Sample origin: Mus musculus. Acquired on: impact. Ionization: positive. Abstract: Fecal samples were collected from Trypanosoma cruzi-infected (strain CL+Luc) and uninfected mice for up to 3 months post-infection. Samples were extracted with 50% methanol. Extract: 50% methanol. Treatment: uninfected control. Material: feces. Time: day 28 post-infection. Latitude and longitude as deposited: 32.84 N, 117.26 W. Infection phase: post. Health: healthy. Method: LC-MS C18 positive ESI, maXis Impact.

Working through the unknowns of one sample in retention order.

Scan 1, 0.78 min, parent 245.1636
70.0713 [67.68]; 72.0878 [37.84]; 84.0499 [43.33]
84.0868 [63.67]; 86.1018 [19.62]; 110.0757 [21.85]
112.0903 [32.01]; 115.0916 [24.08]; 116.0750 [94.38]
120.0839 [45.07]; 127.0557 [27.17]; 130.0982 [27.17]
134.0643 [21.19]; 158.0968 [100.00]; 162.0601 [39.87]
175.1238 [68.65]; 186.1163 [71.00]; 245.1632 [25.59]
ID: Not annotated.

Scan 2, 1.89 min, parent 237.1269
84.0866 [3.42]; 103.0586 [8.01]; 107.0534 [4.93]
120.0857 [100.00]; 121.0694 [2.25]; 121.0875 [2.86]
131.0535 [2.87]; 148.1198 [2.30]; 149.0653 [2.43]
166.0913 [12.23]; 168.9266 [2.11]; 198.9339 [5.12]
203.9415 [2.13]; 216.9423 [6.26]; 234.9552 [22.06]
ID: Candidate ion formulas, none certain: C9H21N2O3S+ (score 0.18, explains 56%).

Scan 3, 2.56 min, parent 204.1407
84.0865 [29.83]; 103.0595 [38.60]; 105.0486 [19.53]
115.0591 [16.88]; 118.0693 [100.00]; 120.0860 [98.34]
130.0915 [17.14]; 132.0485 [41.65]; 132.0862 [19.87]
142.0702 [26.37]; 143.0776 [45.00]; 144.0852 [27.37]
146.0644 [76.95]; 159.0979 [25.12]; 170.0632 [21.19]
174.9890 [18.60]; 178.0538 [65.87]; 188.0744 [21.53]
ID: Candidate ion formulas, none certain: C10H22NOS+ (score 0.19, explains 58%).

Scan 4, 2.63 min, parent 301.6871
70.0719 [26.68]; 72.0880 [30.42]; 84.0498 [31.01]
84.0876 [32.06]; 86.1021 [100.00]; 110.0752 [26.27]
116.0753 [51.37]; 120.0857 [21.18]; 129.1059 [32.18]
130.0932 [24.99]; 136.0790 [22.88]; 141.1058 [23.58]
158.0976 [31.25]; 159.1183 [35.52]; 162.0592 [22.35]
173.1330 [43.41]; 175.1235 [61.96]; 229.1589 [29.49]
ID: No confident match or formula.

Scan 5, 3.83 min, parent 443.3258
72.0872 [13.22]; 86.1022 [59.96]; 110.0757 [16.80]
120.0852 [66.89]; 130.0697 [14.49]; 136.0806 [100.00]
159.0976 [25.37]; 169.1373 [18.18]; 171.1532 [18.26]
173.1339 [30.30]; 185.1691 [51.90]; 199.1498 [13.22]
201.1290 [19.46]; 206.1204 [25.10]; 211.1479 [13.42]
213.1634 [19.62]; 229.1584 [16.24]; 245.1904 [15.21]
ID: Unassigned.

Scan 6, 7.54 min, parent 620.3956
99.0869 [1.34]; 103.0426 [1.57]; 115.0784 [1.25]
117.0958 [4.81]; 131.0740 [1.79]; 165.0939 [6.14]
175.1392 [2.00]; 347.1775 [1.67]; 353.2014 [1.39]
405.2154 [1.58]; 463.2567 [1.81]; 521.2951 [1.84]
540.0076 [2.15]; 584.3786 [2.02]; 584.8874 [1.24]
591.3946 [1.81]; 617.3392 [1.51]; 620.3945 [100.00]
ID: Losses from the precursor: 2 H2O to 584.3786.

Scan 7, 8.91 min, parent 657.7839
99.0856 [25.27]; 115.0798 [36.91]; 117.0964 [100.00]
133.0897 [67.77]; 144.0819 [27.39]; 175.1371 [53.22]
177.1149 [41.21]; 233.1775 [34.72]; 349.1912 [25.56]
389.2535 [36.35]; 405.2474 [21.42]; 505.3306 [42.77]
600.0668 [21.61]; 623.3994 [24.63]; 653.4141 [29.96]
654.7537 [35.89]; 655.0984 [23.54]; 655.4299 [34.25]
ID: Unknown.

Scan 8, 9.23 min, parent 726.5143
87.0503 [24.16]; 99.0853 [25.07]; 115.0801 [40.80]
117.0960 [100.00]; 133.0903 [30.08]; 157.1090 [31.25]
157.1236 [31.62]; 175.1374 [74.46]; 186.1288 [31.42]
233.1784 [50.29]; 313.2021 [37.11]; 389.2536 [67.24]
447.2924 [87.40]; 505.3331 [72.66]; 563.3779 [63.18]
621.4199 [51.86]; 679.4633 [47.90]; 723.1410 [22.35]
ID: Unknown.

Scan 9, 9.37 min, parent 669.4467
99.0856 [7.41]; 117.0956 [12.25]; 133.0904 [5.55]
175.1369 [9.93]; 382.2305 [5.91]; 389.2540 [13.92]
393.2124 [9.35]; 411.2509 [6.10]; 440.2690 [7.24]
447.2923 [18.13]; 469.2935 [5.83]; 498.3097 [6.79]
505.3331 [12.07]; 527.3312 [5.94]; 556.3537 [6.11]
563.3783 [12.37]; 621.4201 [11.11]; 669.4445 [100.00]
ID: No annotation.
